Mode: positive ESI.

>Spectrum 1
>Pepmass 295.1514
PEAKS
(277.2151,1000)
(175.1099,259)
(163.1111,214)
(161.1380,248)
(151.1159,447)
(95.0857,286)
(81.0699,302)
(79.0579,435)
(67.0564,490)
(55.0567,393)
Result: Ion formula probably C14H24NaO5+. It comes off at 20.6 min.

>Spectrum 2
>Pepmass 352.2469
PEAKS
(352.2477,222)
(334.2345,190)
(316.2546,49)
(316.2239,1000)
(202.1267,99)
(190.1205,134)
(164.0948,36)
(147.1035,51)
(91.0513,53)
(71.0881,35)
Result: Ion formula probably C20H34NO4+. It comes off at 20.6 min.

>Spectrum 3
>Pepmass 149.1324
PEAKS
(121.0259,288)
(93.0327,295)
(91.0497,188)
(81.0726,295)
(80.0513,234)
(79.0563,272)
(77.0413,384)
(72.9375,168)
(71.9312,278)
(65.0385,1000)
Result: Ion formula probably C11H17+. Possibly formed in the source. Some main peaks are unassigned, so the spectrum may be mixed. It comes off at 20.6 min.

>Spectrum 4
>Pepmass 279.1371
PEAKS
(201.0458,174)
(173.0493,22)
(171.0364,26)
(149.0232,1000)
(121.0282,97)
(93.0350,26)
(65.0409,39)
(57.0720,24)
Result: Ion formula probably C19H19O2+. This spectrum alone may not be enough to confirm it. Some main peaks are unassigned, so the spectrum may be mixed. It comes off at 20.7 min.

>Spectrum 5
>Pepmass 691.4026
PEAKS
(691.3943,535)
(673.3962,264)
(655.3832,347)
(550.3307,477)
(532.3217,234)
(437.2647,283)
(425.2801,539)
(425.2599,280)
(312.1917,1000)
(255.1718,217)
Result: Neutral losses: H2O to 673.3962, 2 H2O to 655.3832. No confident formula. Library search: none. It comes off at 20.6 min.

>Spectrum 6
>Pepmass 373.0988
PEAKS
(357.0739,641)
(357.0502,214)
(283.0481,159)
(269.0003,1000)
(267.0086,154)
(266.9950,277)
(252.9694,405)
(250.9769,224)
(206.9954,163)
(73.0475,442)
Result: No confident formula. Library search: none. It comes off at 20.7 min.

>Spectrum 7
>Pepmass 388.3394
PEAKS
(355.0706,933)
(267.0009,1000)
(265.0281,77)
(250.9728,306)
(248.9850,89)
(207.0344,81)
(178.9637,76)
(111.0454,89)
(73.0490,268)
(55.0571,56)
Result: Likely siloxane background ion. Estimated probability 0.95. It comes off at 20.7 min.

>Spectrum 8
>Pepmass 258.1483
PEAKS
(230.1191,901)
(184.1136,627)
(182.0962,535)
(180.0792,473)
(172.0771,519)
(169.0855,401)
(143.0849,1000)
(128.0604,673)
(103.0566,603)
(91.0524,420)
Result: Neutral losses: C2H4 to 230.1191. No confident formula. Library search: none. It comes off at 20.7 min.

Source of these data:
Source given for the study: vinegar
MS platform: Agilent 5977B,  TripleTOF5600
Sample: material: commercial vinegar
Study: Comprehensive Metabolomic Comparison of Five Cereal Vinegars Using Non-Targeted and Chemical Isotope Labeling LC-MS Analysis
